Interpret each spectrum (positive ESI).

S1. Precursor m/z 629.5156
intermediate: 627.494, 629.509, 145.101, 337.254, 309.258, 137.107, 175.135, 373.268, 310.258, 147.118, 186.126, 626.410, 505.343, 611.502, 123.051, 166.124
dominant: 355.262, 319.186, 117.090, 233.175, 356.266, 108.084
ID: Ion formula C40H69O5+; adduct and structure open. It comes off at 9.9 min.

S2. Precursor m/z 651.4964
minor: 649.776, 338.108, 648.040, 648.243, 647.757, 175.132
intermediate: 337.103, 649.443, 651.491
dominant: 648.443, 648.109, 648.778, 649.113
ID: Tentative composition C40H68NaO5+. Another ion of the same compound would help confirm this. Some main peaks are unassigned, so the spectrum may be mixed. It comes off at 9.9 min.

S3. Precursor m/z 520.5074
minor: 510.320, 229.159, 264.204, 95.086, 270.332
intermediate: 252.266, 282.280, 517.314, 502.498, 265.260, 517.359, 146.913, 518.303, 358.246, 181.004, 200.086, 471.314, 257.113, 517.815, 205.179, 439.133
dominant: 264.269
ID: Ion formula C34H66NO2+; adduct and structure open. It comes off at 9.9 min.

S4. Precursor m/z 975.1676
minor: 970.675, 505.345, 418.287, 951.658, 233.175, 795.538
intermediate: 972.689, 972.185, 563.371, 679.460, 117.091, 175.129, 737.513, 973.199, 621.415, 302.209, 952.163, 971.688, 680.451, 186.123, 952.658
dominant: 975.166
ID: Low-mass fragments fit 117.091 C6H13O2+. It comes off at 10.0 min.

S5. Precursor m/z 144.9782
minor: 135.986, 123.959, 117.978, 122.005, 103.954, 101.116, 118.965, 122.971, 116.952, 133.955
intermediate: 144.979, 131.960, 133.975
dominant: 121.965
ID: Reads as inorganic or metal-containing ion. Estimated probability 0.80. It comes off at 10.1 min.

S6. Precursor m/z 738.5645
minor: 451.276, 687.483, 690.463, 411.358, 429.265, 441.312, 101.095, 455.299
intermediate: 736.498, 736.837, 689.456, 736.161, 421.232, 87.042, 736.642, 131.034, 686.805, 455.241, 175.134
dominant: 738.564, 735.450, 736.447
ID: Tentative composition C44H77NNaO6+. Another ion of the same compound would help confirm this. It comes off at 10.2 min.

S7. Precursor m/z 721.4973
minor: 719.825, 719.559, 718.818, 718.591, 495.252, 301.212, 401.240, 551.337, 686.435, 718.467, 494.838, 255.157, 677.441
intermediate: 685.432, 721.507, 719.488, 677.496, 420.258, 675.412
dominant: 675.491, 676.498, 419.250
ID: Neutral losses: CH2O2 to 675.491. Ranked ion formulas (unconfirmed): C40H69N2O9+, score 0.52. The first would be C40H68N2O9 as [M+H]+. Under C40H69N2O9+: fragments: 675.491 C39H67N2O7+, 420.258 C20H38NO8+. It comes off at 10.2 min.

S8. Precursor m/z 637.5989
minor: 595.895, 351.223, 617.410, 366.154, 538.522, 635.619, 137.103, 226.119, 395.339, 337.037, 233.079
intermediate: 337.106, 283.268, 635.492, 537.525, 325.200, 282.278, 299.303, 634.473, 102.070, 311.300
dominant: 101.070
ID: Reads as inorganic or metal-containing ion. This scan alone may not settle the call. Estimated probability 0.78. It comes off at 10.5 min.

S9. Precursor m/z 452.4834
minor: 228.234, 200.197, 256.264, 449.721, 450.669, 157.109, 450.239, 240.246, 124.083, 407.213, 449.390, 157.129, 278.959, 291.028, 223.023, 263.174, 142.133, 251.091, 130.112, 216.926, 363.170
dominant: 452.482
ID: Tentative composition C30H62NO+. This scan alone may not settle the call. It comes off at 10.7 min.

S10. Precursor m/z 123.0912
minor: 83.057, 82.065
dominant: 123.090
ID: Tentative composition C7H11N2+. This scan alone may not settle the call. It comes off at 11.0 min.

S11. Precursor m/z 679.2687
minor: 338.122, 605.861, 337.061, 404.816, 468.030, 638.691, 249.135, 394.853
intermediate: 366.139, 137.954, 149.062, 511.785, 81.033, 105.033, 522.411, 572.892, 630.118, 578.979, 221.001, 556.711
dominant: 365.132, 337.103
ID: Low-mass fragments fit 81.033 C5H5O+. It comes off at 11.6 min.

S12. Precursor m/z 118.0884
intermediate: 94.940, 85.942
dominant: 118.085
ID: Tentative composition C5H12NO2+. It comes off at 11.6 min.

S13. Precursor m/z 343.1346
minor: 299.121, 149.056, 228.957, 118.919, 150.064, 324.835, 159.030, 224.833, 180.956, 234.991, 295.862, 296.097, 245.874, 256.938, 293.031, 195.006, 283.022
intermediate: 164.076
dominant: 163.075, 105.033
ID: Ranked ion formulas (unconfirmed): C11H23N2O10+, score 0.13. It comes off at 12.3 min.

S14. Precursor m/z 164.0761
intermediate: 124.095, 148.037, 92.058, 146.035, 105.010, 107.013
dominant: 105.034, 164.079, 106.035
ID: Tentative composition C8H12NaO2+. What was isolated is the M+1 isotope of that ion. It comes off at 12.4 min.

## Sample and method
Organism or sample type: Homo sapiens
MS platform: maXis
Preparation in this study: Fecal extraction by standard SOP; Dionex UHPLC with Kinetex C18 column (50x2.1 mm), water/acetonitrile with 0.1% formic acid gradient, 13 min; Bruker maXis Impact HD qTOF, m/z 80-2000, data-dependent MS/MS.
Run details: material: feces
Study: Danone fermentation study
MassIVE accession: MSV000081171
